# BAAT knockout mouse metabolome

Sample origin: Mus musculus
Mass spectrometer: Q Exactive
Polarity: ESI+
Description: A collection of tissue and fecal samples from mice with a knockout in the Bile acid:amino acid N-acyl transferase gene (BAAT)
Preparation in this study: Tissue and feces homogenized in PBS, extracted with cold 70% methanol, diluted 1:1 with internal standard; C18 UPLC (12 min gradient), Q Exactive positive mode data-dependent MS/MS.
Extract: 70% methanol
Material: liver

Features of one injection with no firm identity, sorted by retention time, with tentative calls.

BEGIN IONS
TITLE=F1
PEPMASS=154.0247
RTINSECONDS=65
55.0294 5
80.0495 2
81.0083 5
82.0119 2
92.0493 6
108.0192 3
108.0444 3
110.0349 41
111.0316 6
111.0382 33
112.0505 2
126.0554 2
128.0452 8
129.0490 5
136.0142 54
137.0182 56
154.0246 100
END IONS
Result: Tentative composition C5H4N3O3+. The call may need more than this one scan.

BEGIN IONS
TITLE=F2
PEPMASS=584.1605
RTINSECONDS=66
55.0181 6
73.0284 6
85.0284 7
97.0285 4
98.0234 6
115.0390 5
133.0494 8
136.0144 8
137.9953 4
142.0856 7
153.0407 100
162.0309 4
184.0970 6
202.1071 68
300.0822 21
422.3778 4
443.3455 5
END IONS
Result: Fragments with one fitting formula: 115.0390 C5H7O3+, 98.0234 C4H4NO2+, 85.0284 C4H5O2+, 73.0284 C3H5O2+, 55.0181 C3H3O+.

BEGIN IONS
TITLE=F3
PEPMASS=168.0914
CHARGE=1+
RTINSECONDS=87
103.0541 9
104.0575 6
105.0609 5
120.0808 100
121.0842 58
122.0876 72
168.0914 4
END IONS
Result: Fragments with one fitting formula: 103.0541 C8H7+.

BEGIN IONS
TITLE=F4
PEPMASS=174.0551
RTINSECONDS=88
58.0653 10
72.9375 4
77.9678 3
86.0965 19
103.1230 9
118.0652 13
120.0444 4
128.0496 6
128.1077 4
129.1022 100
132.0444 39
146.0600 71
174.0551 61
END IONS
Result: Tentative composition C10H8NO2+. Another ion of the same compound would help confirm this. Confidence 0.85.
Fragment ions: 174.0551 C10H8NO2+ (precursor); 146.0600 C9H8NO+; 132.0444 C8H6NO+; 128.0496 C9H6N+; 120.0444 C7H6NO+; 118.0652 C8H8N+

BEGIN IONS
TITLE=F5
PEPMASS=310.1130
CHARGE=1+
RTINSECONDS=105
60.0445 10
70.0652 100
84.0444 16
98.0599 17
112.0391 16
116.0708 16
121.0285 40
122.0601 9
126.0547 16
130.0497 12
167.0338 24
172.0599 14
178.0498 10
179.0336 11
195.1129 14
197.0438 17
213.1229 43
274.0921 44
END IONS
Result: [M+H]+ of C11H19NO9; probably N-acetylneuraminate, CC(=O)NC1C(O)CC(O)(C(=O)O)OC1C(O)C(O)CO or a near isomer. Confidence 0.85.
Structure candidates for C11H19NO9 [M+H]+, most likely first: N-acetylneuraminate, CC(=O)NC1C(O)CC(O)(C(=O)O)OC1C(O)C(O)CO (45%); Aceneuramic acid, CC(=O)NC(C(O)CC(=O)C(=O)O)C(O)C(O)C(O)CO (9%); CC(=O)NC(C(O)C(O)CO)C1OC(O)(C(=O)O)CC1O (5%); other (41%)
Fragment ions: 274.0921 C11H16NO7+; 197.0438 C9H9O5+; 179.0336 C9H7O4+; 178.0498 C9H8NO3+; 172.0599 C7H10NO4+; 167.0338 C8H7O4+; 130.0497 C5H8NO3+; 126.0547 C6H8NO2+; 122.0601 C7H8NO+; 121.0285 C7H5O2+; 116.0708 C5H10NO2+; 112.0391 C5H6NO2+; 98.0599 C5H8NO+; 84.0444 C4H6NO+; 70.0652 C4H8N+; 60.0445 C2H6NO+

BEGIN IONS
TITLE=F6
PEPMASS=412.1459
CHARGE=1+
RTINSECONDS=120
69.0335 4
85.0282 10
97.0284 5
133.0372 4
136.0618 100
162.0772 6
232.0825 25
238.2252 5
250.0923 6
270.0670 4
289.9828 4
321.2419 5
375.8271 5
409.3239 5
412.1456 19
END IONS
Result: Likely formula C16H21N5O8 ([M+H]+, ion C16H22N5O8+). Confidence 0.74.
Structure candidates for C16H21N5O8 [M+H]+, most likely first: Nc1ncnc2c1ncn2C1OC(COC2OC(CO)C(O)C(O)C2O)C2OC21 (in silico) (7%); Nc1ncnc2c1ncn2C1OC(COC2OC(CO)C(O)C(O)C2O)=CC1O (in silico) (4%); other (89%)
Fragment ions: 412.1456 C16H22N5O8+ (precursor); 270.0670 C5H12N5O8+; 232.0825 C10H10N5O2+; 162.0772 C7H8N5+; 136.0618 C5H6N5+; 97.0284 C5H5O2+; 85.0282 C4H5O2+; 69.0335 C4H5O+

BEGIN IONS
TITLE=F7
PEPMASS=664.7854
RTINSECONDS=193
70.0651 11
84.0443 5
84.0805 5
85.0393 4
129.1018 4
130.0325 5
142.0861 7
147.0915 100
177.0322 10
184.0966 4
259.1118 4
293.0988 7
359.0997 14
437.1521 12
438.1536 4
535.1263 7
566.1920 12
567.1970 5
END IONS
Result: Fragments with one fitting formula: 147.0915 C9H11N2+, 142.0861 C7H12NO2+, 70.0651 C4H8N+.

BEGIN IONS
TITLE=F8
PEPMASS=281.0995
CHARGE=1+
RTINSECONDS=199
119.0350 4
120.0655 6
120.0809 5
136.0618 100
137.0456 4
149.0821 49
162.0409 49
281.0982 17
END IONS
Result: Tentatively 3-hydroxy-2-(7H-purin-6-ylcarbamoylamino)butanoic acid, CC(O)C(NC(=O)Nc1ncnc2nc[nH]c12)C(=O)O (C10H12N6O4, [M+H]+). Confidence 0.63.
Structure candidates for C10H12N6O4 [M+H]+, most likely first: 3-hydroxy-2-(7H-purin-6-ylcarbamoylamino)butanoic acid, CC(O)C(NC(=O)Nc1ncnc2nc[nH]c12)C(=O)O (63%); other (37%)
Fragment ions: 281.0982 C10H13N6O4+ (precursor); 162.0409 C6H4N5O+; 149.0821 C7H9N4+; 136.0618 C5H6N5+; 119.0350 C5H3N4+

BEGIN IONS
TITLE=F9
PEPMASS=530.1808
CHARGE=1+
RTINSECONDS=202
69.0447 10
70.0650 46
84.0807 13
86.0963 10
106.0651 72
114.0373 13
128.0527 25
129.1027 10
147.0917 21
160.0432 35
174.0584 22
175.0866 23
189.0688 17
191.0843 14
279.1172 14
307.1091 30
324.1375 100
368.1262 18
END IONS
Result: Likely formula C22H31N3O10S ([M+H]+, ion C22H32N3O10S+). Confidence 0.89.
Structure candidates for C22H31N3O10S [M+H]+, most likely first: CC1(C)SC(C(NC(=O)C(N)c2ccccc2)C(=O)OC2OC(CO)C(O)C(O)C2O)NC1C(=O)O (in silico) (19%); other (81%)
Fragment ions: 368.1262 C16H22N3O5S+; 324.1375 C15H22N3O3S+; 191.0843 C7H15N2O2S+; 175.0866 C10H11N2O+; 174.0584 C7H12NO2S+; 160.0432 C6H10NO2S+; 147.0917 C9H11N2+; 128.0527 C6H10NS+; 114.0373 C5H8NS+; 106.0651 C7H8N+; 86.0963 C5H12N+; 84.0807 C5H10N+; 70.0650 C4H8N+; 69.0447 C3H5N2+

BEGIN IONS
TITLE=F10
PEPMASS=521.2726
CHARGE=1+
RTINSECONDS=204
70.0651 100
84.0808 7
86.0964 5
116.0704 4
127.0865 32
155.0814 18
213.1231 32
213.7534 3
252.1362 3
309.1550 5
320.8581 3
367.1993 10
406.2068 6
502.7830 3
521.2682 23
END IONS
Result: [M+H]+ of C24H36N6O7; probably NCC(=O)N1CCCC1C(=O)N1CCCC1C(=O)NCC(=O)N1CCCC1C(=O)N1CCCC1C(=O)O or a near isomer. Confidence 0.76.
Structure candidates for C24H36N6O7 [M+H]+, most likely first: NCC(=O)N1CCCC1C(=O)N1CCCC1C(=O)NCC(=O)N1CCCC1C(=O)N1CCCC1C(=O)O (76%); other (24%)
Fragment ions: 521.2682 C24H37N6O7+ (precursor); 406.2068 C19H28N5O5+; 309.1550 C14H21N4O4+; 213.1231 C10H17N2O3+; 155.0814 C7H11N2O2+; 127.0865 C6H11N2O+; 116.0704 C5H10NO2+; 86.0964 C5H12N+; 84.0808 C5H10N+; 70.0651 C4H8N+

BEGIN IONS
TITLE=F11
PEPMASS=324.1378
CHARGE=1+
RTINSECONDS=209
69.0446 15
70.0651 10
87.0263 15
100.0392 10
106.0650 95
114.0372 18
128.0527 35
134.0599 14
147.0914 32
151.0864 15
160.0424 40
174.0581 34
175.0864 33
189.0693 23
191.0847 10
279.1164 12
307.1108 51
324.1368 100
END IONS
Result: Likely CC1(C)SC(CNC(=O)C(N)c2ccccc2)NC1C(=O)O (C15H21N3O3S, [M+H]+). Confidence 0.70.
Structure candidates for C15H21N3O3S [M+H]+, most likely first: CC1(C)SC(CNC(=O)C(N)c2ccccc2)NC1C(=O)O (70%); other (30%)
Fragment ions: 324.1368 C15H22N3O3S+ (precursor); 307.1108 C15H19N2O3S+; 279.1164 C14H19N2O2S+; 191.0847 C7H15N2O2S+ (piece *NCC1NC(C(=O)O)C(C)(C)S1); 189.0693 C7H13N2O2S+ (piece *NCC1NC(C(=O)O)C(C)(C)S1); 175.0864 C10H11N2O+; 174.0581 C7H12NO2S+ (piece *CC1NC(C(=O)O)C(C)(C)S1); 160.0424 C6H10NO2S+ (piece *C1NC(C(=O)O)C(C)(C)S1); 151.0864 C8H11N2O+ (piece *NC(=O)C(N)c1ccccc1); 147.0914 C9H11N2+; 134.0599 C8H8NO+ (piece *C(=O)C(N)c1ccccc1); 128.0527 C6H10NS+; 114.0372 C5H8NS+; 106.0650 C7H8N+ (piece *C(N)c1ccccc1); 100.0392 C4H6NO2+; 87.0263 C4H7S+; 70.0651 C4H8N+; 69.0446 C3H5N2+

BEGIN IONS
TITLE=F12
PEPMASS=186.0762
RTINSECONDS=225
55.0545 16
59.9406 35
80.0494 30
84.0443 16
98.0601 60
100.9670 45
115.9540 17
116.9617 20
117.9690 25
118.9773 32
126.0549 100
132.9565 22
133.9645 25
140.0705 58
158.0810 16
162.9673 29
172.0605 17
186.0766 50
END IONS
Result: Composition C8H12NO4+; not identified further. A better scan would help confirm this. Confidence 0.96.
Fragment ions: 186.0766 C8H12NO4+ (precursor); 172.0605 C7H10NO4+; 158.0810 C7H12NO3+; 140.0705 C7H10NO2+; 126.0549 C6H8NO2+; 98.0601 C5H8NO+; 84.0443 C4H6NO+; 80.0494 C5H6N+; 55.0545 C4H7+

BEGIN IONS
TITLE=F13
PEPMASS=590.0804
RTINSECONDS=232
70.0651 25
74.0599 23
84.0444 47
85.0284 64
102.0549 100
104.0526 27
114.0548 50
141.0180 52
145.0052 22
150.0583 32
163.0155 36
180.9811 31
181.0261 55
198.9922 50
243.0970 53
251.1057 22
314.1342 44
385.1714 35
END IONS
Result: Composition C18H31Cl3NO14+; not identified further. A better scan would help confirm this. Confidence 0.95.
Fragment ions: 251.1057 C17H15O2+; 198.9922 C6H9Cl2O3+; 181.0261 C6H10ClO4+; 180.9811 C6H7Cl2O2+; 163.0155 C6H8ClO3+; 145.0052 C6H6ClO2+; 141.0180 C6H5O4+; 85.0284 C4H5O2+

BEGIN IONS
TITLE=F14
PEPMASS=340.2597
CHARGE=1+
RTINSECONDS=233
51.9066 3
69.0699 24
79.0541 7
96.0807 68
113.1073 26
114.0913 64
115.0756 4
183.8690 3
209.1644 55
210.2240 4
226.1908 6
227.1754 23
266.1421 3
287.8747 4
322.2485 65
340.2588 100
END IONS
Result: Likely O=C1CCCCCNC(=O)CCCCCNC(=O)CCCCCN1 (C18H33N3O3, [M+H]+). Class: Lactams. Confidence 0.75.
Structure candidates for C18H33N3O3 [M+H]+, most likely first: O=C1CCCCCNC(=O)CCCCCNC(=O)CCCCCN1 (75%); other (25%)
Fragment ions: 340.2588 C18H34N3O3+ (precursor); 322.2485 C18H32N3O2+; 227.1754 C12H23N2O2+; 226.1908 C12H24N3O+; 209.1644 C12H21N2O+; 115.0756 C6H11O2+; 114.0913 C6H12NO+; 113.1073 C6H13N2+; 96.0807 C6H10N+; 79.0541 C6H7+; 69.0699 C5H9+

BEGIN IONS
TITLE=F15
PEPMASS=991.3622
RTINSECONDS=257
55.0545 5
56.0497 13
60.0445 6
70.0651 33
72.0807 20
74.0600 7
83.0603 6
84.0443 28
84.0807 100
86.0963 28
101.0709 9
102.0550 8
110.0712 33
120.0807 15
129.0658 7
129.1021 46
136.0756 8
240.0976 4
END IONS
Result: Fragments with one fitting formula: 136.0756 C8H10NO+, 129.0658 C5H9N2O2+, 110.0712 C5H8N3+, 102.0550 C4H8NO2+, 101.0709 C4H9N2O+, 86.0963 C5H12N+, 84.0807 C5H10N+, 84.0443 C4H6NO+, 83.0603 C4H7N2+, 74.0600 C3H8NO+, 72.0807 C4H10N+, 70.0651 C4H8N+, 60.0445 C2H6NO+, 56.0497 C3H6N+.

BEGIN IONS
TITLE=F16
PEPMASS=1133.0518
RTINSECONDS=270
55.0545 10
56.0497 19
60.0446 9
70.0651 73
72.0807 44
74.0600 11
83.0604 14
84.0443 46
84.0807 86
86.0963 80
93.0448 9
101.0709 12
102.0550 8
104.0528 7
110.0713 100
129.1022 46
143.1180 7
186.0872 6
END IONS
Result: Fragments with one fitting formula: 143.1180 C7H15N2O+, 110.0713 C5H8N3+, 102.0550 C4H8NO2+, 101.0709 C4H9N2O+, 93.0448 C5H5N2+, 86.0963 C5H12N+, 84.0807 C5H10N+, 84.0443 C4H6NO+, 83.0604 C4H7N2+, 74.0600 C3H8NO+, 72.0807 C4H10N+, 70.0651 C4H8N+, 60.0446 C2H6NO+, 56.0497 C3H6N+, 55.0545 C4H7+.

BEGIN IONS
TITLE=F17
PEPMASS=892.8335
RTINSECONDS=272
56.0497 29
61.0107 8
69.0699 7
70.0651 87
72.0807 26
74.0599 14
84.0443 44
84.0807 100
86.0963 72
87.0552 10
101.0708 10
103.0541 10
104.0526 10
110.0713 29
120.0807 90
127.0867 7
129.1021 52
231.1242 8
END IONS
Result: Fragments with one fitting formula: 127.0867 C6H11N2O+, 110.0713 C5H8N3+, 103.0541 C8H7+, 101.0708 C4H9N2O+, 87.0552 C3H7N2O+, 86.0963 C5H12N+, 84.0807 C5H10N+, 84.0443 C4H6NO+, 74.0599 C3H8NO+, 72.0807 C4H10N+, 70.0651 C4H8N+, 69.0699 C5H9+, 56.0497 C3H6N+.

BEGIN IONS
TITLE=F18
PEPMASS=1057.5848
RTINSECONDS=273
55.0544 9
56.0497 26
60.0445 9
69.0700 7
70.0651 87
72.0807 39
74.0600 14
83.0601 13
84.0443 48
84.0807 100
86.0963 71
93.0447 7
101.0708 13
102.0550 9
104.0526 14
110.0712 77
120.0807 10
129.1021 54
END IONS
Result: Fragments with one fitting formula: 110.0712 C5H8N3+, 102.0550 C4H8NO2+, 101.0708 C4H9N2O+, 93.0447 C5H5N2+, 86.0963 C5H12N+, 84.0807 C5H10N+, 84.0443 C4H6NO+, 83.0601 C4H7N2+, 74.0600 C3H8NO+, 72.0807 C4H10N+, 70.0651 C4H8N+, 69.0700 C5H9+, 60.0445 C2H6NO+, 56.0497 C3H6N+, 55.0544 C4H7+.

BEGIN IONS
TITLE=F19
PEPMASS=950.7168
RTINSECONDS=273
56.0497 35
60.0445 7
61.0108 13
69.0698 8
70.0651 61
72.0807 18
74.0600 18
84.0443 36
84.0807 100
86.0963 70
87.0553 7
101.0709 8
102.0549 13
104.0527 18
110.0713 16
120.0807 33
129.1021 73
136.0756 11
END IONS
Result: Fragments with one fitting formula: 136.0756 C8H10NO+, 110.0713 C5H8N3+, 102.0549 C4H8NO2+, 101.0709 C4H9N2O+, 87.0553 C3H7N2O+, 86.0963 C5H12N+, 84.0807 C5H10N+, 84.0443 C4H6NO+, 74.0600 C3H8NO+, 72.0807 C4H10N+, 70.0651 C4H8N+, 69.0698 C5H9+, 60.0445 C2H6NO+, 56.0497 C3H6N+.

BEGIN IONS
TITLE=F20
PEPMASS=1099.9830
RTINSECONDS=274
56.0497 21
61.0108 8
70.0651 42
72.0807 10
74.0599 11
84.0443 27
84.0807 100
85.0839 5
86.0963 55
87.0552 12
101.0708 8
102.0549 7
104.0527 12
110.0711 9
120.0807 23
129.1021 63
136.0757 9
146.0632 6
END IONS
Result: Fragments with one fitting formula: 136.0757 C8H10NO+, 110.0711 C5H8N3+, 102.0549 C4H8NO2+, 101.0708 C4H9N2O+, 87.0552 C3H7N2O+, 86.0963 C5H12N+, 84.0807 C5H10N+, 84.0443 C4H6NO+, 74.0599 C3H8NO+, 72.0807 C4H10N+, 70.0651 C4H8N+, 56.0497 C3H6N+.

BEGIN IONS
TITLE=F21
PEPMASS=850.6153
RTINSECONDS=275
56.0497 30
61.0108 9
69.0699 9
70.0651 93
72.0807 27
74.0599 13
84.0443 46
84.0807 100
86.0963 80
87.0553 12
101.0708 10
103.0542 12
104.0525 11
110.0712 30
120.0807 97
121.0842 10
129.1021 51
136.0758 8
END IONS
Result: Fragments with one fitting formula: 136.0758 C8H10NO+, 110.0712 C5H8N3+, 103.0542 C8H7+, 101.0708 C4H9N2O+, 87.0553 C3H7N2O+, 86.0963 C5H12N+, 84.0807 C5H10N+, 84.0443 C4H6NO+, 74.0599 C3H8NO+, 72.0807 C4H10N+, 70.0651 C4H8N+, 69.0699 C5H9+, 56.0497 C3H6N+.

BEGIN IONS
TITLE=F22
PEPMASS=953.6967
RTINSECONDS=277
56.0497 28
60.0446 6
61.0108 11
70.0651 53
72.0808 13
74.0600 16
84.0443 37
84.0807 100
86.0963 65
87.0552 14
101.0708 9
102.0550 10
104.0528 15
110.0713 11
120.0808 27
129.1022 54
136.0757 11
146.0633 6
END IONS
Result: Fragments with one fitting formula: 136.0757 C8H10NO+, 110.0713 C5H8N3+, 102.0550 C4H8NO2+, 101.0708 C4H9N2O+, 87.0552 C3H7N2O+, 86.0963 C5H12N+, 84.0807 C5H10N+, 84.0443 C4H6NO+, 74.0600 C3H8NO+, 72.0808 C4H10N+, 70.0651 C4H8N+, 60.0446 C2H6NO+, 56.0497 C3H6N+.

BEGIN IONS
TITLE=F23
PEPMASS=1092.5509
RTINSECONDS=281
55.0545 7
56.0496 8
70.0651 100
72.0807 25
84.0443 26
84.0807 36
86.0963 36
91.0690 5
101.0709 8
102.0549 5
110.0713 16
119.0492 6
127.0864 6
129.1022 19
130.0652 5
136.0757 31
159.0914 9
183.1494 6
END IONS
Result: Fragments with one fitting formula: 159.0914 C10H11N2+, 136.0757 C8H10NO+, 130.0652 C9H8N+, 127.0864 C6H11N2O+, 110.0713 C5H8N3+, 102.0549 C4H8NO2+, 101.0709 C4H9N2O+, 86.0963 C5H12N+, 84.0807 C5H10N+, 84.0443 C4H6NO+, 72.0807 C4H10N+, 70.0651 C4H8N+, 56.0496 C3H6N+, 55.0545 C4H7+.

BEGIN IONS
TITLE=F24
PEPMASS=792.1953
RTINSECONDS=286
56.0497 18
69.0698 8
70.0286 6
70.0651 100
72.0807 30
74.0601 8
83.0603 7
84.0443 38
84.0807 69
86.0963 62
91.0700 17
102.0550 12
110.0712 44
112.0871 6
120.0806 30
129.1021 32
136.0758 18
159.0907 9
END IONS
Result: Fragments with one fitting formula: 136.0758 C8H10NO+, 112.0871 C5H10N3+, 110.0712 C5H8N3+, 102.0550 C4H8NO2+, 86.0963 C5H12N+, 84.0807 C5H10N+, 84.0443 C4H6NO+, 83.0603 C4H7N2+, 74.0601 C3H8NO+, 72.0807 C4H10N+, 70.0651 C4H8N+, 70.0286 C3H4NO+, 69.0698 C5H9+, 56.0497 C3H6N+.

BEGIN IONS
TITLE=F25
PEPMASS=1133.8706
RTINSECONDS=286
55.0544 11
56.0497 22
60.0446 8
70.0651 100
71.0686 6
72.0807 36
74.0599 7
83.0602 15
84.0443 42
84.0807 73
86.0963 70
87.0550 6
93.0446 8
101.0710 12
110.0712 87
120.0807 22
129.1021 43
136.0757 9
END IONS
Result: Fragments with one fitting formula: 136.0757 C8H10NO+, 110.0712 C5H8N3+, 101.0710 C4H9N2O+, 93.0446 C5H5N2+, 87.0550 C3H7N2O+, 86.0963 C5H12N+, 84.0807 C5H10N+, 84.0443 C4H6NO+, 83.0602 C4H7N2+, 74.0599 C3H8NO+, 72.0807 C4H10N+, 70.0651 C4H8N+, 60.0446 C2H6NO+, 56.0497 C3H6N+, 55.0544 C4H7+.
